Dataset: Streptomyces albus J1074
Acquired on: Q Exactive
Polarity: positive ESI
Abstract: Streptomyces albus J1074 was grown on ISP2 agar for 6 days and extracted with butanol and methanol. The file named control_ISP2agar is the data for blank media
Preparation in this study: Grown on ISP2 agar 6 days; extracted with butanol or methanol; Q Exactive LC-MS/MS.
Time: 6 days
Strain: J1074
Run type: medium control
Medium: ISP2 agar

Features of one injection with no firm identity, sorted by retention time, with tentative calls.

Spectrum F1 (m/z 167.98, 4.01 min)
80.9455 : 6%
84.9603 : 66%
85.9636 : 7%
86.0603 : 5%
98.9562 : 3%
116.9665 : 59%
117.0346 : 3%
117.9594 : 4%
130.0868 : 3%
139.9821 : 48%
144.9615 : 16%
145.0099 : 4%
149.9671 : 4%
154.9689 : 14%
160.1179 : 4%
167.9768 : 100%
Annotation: Reads as inorganic or metal-containing ion. (p = 0.80)

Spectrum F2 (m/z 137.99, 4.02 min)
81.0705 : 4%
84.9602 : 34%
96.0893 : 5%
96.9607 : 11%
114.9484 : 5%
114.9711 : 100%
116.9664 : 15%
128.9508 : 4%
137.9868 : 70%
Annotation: Reads as inorganic or metal-containing ion. (p = 0.80)

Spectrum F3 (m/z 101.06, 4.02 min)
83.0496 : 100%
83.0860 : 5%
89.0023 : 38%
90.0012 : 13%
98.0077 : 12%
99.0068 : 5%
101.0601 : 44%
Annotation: Fragments with one fitting formula: 83.0496 C5H7O+.

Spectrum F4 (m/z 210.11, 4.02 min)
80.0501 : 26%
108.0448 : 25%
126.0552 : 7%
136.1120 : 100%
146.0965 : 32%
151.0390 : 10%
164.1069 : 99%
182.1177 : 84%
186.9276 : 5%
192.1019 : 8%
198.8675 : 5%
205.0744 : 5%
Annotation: Unassigned.

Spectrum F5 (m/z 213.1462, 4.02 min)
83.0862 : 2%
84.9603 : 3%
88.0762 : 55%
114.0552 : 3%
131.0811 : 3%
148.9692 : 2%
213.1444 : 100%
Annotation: Unassigned.

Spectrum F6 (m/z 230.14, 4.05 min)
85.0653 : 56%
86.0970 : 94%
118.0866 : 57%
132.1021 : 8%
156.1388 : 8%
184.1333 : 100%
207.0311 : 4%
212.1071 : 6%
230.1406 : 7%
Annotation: Fragments with one fitting formula: 156.1388 C9H18NO+, 118.0866 C5H12NO2+, 86.0970 C5H12N+, 85.0653 C5H9O+.

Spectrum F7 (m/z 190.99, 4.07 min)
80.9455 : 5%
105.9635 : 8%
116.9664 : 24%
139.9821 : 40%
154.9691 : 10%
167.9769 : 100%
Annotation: Reads as inorganic or metal-containing ion. (p = 0.80)

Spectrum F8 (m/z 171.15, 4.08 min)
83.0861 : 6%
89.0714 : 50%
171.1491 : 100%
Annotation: Fragments with one fitting formula: 89.0714 C3H9N2O+, 83.0861 C6H11+.

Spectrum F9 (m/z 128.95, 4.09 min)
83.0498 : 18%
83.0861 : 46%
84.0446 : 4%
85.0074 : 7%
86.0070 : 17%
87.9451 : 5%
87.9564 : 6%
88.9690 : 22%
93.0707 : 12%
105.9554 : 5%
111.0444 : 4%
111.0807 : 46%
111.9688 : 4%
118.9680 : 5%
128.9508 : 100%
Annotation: Unassigned.

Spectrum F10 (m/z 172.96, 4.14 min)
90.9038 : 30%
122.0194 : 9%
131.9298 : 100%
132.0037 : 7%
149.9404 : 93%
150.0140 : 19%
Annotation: Reads as inorganic or metal-containing ion. (p = 0.80)

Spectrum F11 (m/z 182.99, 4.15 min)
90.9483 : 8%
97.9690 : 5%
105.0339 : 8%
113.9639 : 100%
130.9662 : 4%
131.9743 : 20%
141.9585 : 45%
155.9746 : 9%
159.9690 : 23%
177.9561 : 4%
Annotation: Reads as inorganic or metal-containing ion. (p = 0.80)

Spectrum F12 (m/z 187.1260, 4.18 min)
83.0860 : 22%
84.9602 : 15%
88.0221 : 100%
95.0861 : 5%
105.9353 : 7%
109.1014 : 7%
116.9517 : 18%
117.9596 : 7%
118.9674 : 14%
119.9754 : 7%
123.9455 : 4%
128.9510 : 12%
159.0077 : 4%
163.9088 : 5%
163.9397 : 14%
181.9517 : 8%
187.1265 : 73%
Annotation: Fragments with one fitting formula: 109.1014 C8H13+, 95.0861 C7H11+, 83.0860 C6H11+.

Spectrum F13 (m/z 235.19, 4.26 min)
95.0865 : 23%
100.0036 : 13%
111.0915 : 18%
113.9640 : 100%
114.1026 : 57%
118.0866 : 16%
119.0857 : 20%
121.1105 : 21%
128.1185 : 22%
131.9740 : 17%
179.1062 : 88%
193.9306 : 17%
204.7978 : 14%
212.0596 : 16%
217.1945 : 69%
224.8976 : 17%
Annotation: Fragments with one fitting formula: 114.1026 C5H12N3+, 111.0915 C6H11N2+.

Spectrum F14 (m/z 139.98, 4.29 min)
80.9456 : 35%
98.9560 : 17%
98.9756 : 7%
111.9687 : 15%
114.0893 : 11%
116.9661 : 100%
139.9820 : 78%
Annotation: Reads as inorganic or metal-containing ion. (p = 0.80)

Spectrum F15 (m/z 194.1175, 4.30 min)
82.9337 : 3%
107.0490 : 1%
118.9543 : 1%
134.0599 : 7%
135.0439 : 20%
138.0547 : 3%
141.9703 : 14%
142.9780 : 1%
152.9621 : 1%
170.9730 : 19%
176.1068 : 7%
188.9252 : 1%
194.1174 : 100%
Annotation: No confident match or formula.

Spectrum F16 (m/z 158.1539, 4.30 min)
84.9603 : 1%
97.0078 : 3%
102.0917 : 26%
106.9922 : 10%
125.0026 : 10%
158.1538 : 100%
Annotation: Fragments with one fitting formula: 102.0917 C5H12NO+.
